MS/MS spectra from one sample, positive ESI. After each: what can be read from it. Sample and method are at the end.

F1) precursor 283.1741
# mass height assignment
45.0340 100 C2H5O+
45.0594 2
55.0507 2
71.0860 12 C5H11+
89.0598 26 C4H9O2+
133.0882 12
153.0289 7
177.0846 9
202.1135 3
215.0870 11
Annotation: Tentatively Hexaethylene glycol, OCCOCCOCCOCCOCCOCCO (C12H26O7, [M+H]+). Estimated probability 0.68. Observed at 3709 s.
Candidates for C12H26O7 [M+H]+, with the chance of each: Hexaethylene glycol, OCCOCCOCCOCCOCCOCCO (68%); something else (32%)

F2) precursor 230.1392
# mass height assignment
42.0341 20 C2H4N+
57.9335 8
71.0853 24 C5H11+
82.0646 18 C5H8N+
95.0829 23
95.1107 2
107.0599 12 C6H7N2+
124.0852 25
148.0890 10
149.0822 32 C7H9N4+ (loss of C5H7N)
155.0269 5
184.1791 14
189.1126 17 C10H13N4+ (loss of C2H3N)
230.1388 100 C12H16N5+ (precursor)
Annotation: The ion is C12H16N5+. A better scan would help confirm this. Estimated probability 0.92. Observed at 3712 s.

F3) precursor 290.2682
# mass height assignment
56.0494 27 C3H6N+
57.0690 12 C4H9+
58.0661 49
71.0855 12 C5H11+
84.9596 10
85.1028 10
88.0746 15 C4H10NO+
103.0525 21
118.0872 26
134.0927 13
242.2465 100 C15H32NO+ (loss of CH4O2)
243.2499 21
245.1338 21
290.2690 58 C16H36NO3+ (precursor)
Annotation: The ion is C16H36NO3+. A better scan would help confirm this. Estimated probability 0.95. Observed at 3713 s.

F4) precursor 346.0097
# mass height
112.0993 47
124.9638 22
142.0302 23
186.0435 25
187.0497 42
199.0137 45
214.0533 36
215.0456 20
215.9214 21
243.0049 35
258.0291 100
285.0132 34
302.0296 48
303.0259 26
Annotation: Not annotated. Observed at 3715 s.

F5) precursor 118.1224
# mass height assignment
44.0502 22 C2H6N+ (loss of C4H10O)
45.0340 9 C2H5O+ (loss of C4H11N)
58.0657 73 C3H8N+ (loss of C3H8O)
59.0734 100
72.0814 18 C4H10N+ (loss of C2H6O)
74.0965 5 C4H12N+ (loss of C2H4O)
100.1119 5 C6H14N+ (loss of H2O)
118.1221 8 C6H16NO+ (precursor)
Annotation: [M+H]+ of C6H15NO, probably N,N-Diethylethanolamine, CCN(CC)CCO. Estimated probability 0.80. Observed at 3718 s.
Candidates for C6H15NO [M+H]+, with the chance of each: N,N-Diethylethanolamine, CCN(CC)CCO (80%); something else (20%)

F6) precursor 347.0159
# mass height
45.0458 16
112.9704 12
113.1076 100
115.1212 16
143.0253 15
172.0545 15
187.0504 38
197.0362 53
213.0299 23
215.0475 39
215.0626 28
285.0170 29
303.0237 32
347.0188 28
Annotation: By mass alone: 113.1076 C6H13N2+. Observed at 3721 s.

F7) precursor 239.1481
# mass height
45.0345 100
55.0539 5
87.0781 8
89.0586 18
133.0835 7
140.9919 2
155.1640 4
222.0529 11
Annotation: The ion is C10H23O6+. A better scan would help confirm this. Observed at 3724 s.

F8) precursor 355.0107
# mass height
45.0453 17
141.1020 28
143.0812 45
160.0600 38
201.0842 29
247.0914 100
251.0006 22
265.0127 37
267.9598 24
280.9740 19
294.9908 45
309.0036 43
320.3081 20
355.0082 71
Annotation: Losses from the precursor: C2H4O2 to 294.9908. By mass alone: 143.0812 C6H11N2O2+. Observed at 3731 s.

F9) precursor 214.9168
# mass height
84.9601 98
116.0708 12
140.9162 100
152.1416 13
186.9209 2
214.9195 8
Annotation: Reads as inorganic or metal-containing ion. Estimated probability 0.80. Observed at 3737 s.

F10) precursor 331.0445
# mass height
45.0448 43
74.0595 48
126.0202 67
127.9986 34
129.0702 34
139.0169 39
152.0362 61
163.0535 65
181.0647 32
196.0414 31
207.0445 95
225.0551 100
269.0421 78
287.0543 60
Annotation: Probably not a sample metabolite as such: calcium adduct ion, CaC10H15N2O8+. A better scan would help confirm this. Estimated probability 0.78. Observed at 3738 s.

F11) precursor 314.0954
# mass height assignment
72.0804 7 C4H10N+
92.0458 7
115.0874 5
138.0533 9 C5H9NNaO2+
156.0239 4
166.0928 3
181.0549 3
182.0403 17 C3H8N3O6+
256.0641 4
256.0826 4
257.0685 5
272.1437 4
279.2318 3
314.0934 100 C10H17N3NaO7+ (precursor)
Annotation: Best ion formula, uncertain: C10H17N3NaO7+. Estimated probability 0.81. Observed at 3752 s.

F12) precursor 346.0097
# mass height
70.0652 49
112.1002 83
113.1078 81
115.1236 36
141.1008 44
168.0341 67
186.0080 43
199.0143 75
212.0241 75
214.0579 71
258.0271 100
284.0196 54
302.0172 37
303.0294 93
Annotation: By mass alone: 115.1236 C6H15N2+, 113.1078 C6H13N2+, 70.0652 C4H8N+. Possible markers: 70.0652 (proline immonium). Observed at 3754 s.

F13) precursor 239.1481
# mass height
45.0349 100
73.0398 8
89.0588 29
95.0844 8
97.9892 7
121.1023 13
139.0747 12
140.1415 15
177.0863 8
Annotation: The ion is C10H23O6+. A better scan would help confirm this. Observed at 3758 s.

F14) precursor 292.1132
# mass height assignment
60.0452 19 C2H6NO+
74.0607 7 C3H8NO+
86.0607 21 C4H8NO+
88.0398 12 C3H6NO2+
114.0544 13 C5H8NO2+
130.0502 11 C5H8NO3+
132.0662 100 C5H10NO3+
146.0464 5
160.0594 84 C6H10NO4+
243.2416 3
247.0911 2
Annotation: Tentatively NC(=O)CN(CCN(CC(=O)O)CC(=O)O)CC(=O)O (C10H17N3O7, [M+H]+). Estimated probability 0.68. Observed at 3762 s.
Candidates for C10H17N3O7 [M+H]+, with the chance of each: NC(=O)CN(CCN(CC(=O)O)CC(=O)O)CC(=O)O (68%); something else (32%)

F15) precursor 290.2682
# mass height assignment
43.0181 19 C2H3O+
43.0543 6 C3H7+
44.0502 10 C2H6N+
57.0710 6
58.0647 25 C3H8N+
60.0448 11 C2H6NO+
74.0590 11 C3H8NO+
76.0369 12
95.0443 8
104.0681 13
122.0782 12
197.0389 7
242.2468 49 C15H32NO+ (loss of CH4O2)
290.2693 100 C16H36NO3+ (precursor)
Annotation: Best ion formula, uncertain: C16H36NO3+. Estimated probability 0.88. Observed at 3763 s.
Candidates, with the chance of each: 16-hydroxypalmitic acid, O=C(O)CCCCCCCCCCCCCCCO as [M+NH4]+ (29%); hydroxyhexadecanoate, CCCCCCCCCCCCCCC(O)C(=O)O as [M+NH4]+ (4%); N,N-bis(2-hydroxyethyl)dodecan-1-amine oxide, CCCCCCCCCCCC[N+]([O-])(CCO)CCO as [M+H]+ (4%); something else (63%)

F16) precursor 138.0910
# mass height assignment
67.0537 12 C5H7+ (loss of C3H5NO)
80.0481 10
81.0556 11
93.0690 5 C7H9+ (loss of CH3NO)
95.0710 19
110.0937 4
120.0800 3
121.0891 100 C8H11N+•
136.0746 6
138.0910 86 C8H12NO+ (precursor)
Annotation: Likely formula C8H11NO ([M+H]+, ion C8H12NO+). Estimated probability 0.73. Observed at 3765 s.
Candidates, with the chance of each: 2,4,6-Trimethylpyridine 1-oxide, Cc1cc(C)[n+]([O-])c(C)c1 as [M+H]+ (25%); 1-hydroxy-2,4,5-trimethylpyridin-1-ium, Cc1cc(C)[n+](O)cc1C as [M]+ (13%); 1-hydroxy-2,3,6-trimethylpyridin-1-ium, Cc1ccc(C)[n+](O)c1C as [M]+ (9%); 1-hydroxy-2,3,4-trimethylpyridin-1-ium, Cc1cc[n+](O)c(C)c1C as [M]+ (7%); 2,3,5-trimethyl-1-oxidopyridin-1-ium, Cc1cc(C)c(C)[n+]([O-])c1 as [M+H]+ (4%); something else (42%)

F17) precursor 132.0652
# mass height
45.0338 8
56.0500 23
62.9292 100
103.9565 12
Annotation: Likely formula C5H9NO3 ([M+H]+, ion C5H10NO3+). Some main peaks are unassigned, so the spectrum may be mixed. Observed at 3766 s.

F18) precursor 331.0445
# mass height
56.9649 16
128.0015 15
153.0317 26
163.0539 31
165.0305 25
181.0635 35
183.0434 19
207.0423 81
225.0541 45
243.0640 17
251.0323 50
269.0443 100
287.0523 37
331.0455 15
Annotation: Probably not a sample metabolite as such: calcium adduct ion, CaC10H15N2O8+. Estimated probability 0.79. Observed at 3769 s.

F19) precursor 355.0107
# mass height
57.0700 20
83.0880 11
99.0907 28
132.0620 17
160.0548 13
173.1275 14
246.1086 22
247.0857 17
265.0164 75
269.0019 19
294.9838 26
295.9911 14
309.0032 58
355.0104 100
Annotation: Best ion formula, uncertain: C15H10ClF2N2O2S+. Observed at 3774 s.

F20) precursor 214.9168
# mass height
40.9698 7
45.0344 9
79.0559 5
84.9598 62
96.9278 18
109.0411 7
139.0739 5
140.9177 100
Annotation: Reads as inorganic or metal-containing ion. Estimated probability 0.80. Observed at 3778 s.

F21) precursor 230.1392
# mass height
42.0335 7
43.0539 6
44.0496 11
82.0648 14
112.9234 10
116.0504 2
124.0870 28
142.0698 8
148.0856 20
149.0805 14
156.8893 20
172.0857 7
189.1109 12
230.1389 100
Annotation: Best ion formula, uncertain: C12H16N5+. A better scan would help confirm this. Observed at 3781 s.

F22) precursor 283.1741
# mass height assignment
45.0340 100 C2H5O+
73.0638 8 C4H9O+
83.0837 10
84.9586 9
89.0595 18 C4H9O2+
133.0836 7
139.0366 11
177.0855 18
177.1246 2
255.2502 12
Annotation: Tentatively Hexaethylene glycol, OCCOCCOCCOCCOCCOCCO (C12H26O7, [M+H]+). This spectrum alone may not be enough to confirm it. Estimated probability 0.66. Observed at 3782 s.
Candidates for C12H26O7 [M+H]+, with the chance of each: Hexaethylene glycol, OCCOCCOCCOCCOCCOCCO (66%); something else (34%)

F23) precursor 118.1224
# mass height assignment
44.0499 15 C2H6N+ (loss of C4H10O)
45.0341 10 C2H5O+ (loss of C4H11N)
58.0653 59 C3H8N+ (loss of C3H8O)
59.0732 100
72.0808 20 C4H10N+ (loss of C2H6O)
74.0969 4
86.0969 3
100.1108 14
118.1216 9 C6H16NO+ (precursor)
Annotation: [M+H]+ of C6H15NO, probably N,N-Diethylethanolamine, CCN(CC)CCO. Estimated probability 0.80. Observed at 3792 s.
Candidates for C6H15NO [M+H]+, with the chance of each: N,N-Diethylethanolamine, CCN(CC)CCO (80%); something else (20%)

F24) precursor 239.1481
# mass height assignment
44.9977 9 CHO2+
45.0338 100 C2H5O+
83.0850 19 C6H11+
84.9611 7
89.0601 99 C4H9O2+
91.0563 11
133.0875 18
205.1375 23
Annotation: Likely pentaethylene glycol, OCCOCCOCCOCCOCCO or a close isomer (C10H22O6, [M+H]+). Estimated probability 0.78. Observed at 3794 s.
Candidates for C10H22O6 [M+H]+, with the chance of each: pentaethylene glycol, OCCOCCOCCOCCOCCO (32%); something else (68%)

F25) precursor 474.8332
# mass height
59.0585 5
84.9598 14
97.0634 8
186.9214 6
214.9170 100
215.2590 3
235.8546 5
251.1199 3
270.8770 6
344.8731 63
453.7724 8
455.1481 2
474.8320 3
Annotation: Reads as inorganic or metal-containing ion. Estimated probability 0.80. Observed at 3799 s.

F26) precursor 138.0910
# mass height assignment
41.0394 20 C3H5+ (loss of C5H7NO)
69.0700 15 C5H9+ (loss of C3H3NO)
80.0484 15 C5H6N+ (loss of C3H6O)
93.0683 22
95.0722 9
96.0779 22
96.1047 3
109.0853 8
110.0966 29 C7H12N+ (loss of CO)
121.0880 82 C8H11N+•
121.1351 4
138.0922 100 C8H12NO+ (precursor)
Annotation: Likely formula C8H11NO ([M+H]+, ion C8H12NO+). Estimated probability 0.71. Observed at 3799 s.
Candidates, with the chance of each: 2,4,6-Trimethylpyridine 1-oxide, Cc1cc(C)[n+]([O-])c(C)c1 as [M+H]+ (25%); 1-hydroxy-2,4,5-trimethylpyridin-1-ium, Cc1cc(C)[n+](O)cc1C as [M]+ (13%); 1-hydroxy-2,3,6-trimethylpyridin-1-ium, Cc1ccc(C)[n+](O)c1C as [M]+ (9%); 1-hydroxy-2,3,4-trimethylpyridin-1-ium, Cc1cc[n+](O)c(C)c1C as [M]+ (7%); 2,3,5-trimethyl-1-oxidopyridin-1-ium, Cc1cc(C)c(C)[n+]([O-])c1 as [M+H]+ (4%); something else (42%)

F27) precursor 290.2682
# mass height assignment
43.0537 4 C3H7+
56.0489 16 C3H6N+
57.0714 28
74.0591 12 C3H8NO+
81.0681 25
122.0805 28 C4H12NO3+
212.2335 6
228.2299 4
242.2460 100 C15H32NO+ (loss of CH4O2)
243.1164 3
243.2487 15
290.2686 57 C16H36NO3+ (precursor)
Annotation: [M+H]+ of C16H35NO3; a weak lead is N,N-bis(2-hydroxyethyl)dodecan-1-amine oxide, CCCCCCCCCCCC[N+]([O-])(CCO)CCO or something close to it. Estimated probability 0.63. Observed at 3810 s.
Candidates for C16H35NO3 [M+H]+, with the chance of each: N,N-bis(2-hydroxyethyl)dodecan-1-amine oxide, CCCCCCCCCCCC[N+]([O-])(CCO)CCO (63%); something else (37%)

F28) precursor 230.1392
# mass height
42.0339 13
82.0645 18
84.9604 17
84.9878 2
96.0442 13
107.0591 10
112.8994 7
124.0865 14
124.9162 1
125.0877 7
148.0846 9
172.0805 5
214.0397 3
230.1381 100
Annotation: The ion is C12H16N5+. A better scan would help confirm this. Observed at 3813 s.

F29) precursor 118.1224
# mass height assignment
44.0502 12 C2H6N+ (loss of C4H10O)
45.0338 6 C2H5O+ (loss of C4H11N)
58.0655 67 C3H8N+ (loss of C3H8O)
59.0734 100
72.0807 11 C4H10N+ (loss of C2H6O)
74.0974 3
100.1127 11 C6H14N+ (loss of H2O)
118.1224 9 C6H16NO+ (precursor)
Annotation: [M+H]+ of C6H15NO, probably N,N-Diethylethanolamine, CCN(CC)CCO. Class: Organonitrogen compounds. Estimated probability 0.80. Observed at 3825 s.
Candidates for C6H15NO [M+H]+, with the chance of each: N,N-Diethylethanolamine, CCN(CC)CCO (80%); something else (20%)

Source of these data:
Sample origin: Homo sapiens
MS platform: 6545 Q-TOF LC/MS
Data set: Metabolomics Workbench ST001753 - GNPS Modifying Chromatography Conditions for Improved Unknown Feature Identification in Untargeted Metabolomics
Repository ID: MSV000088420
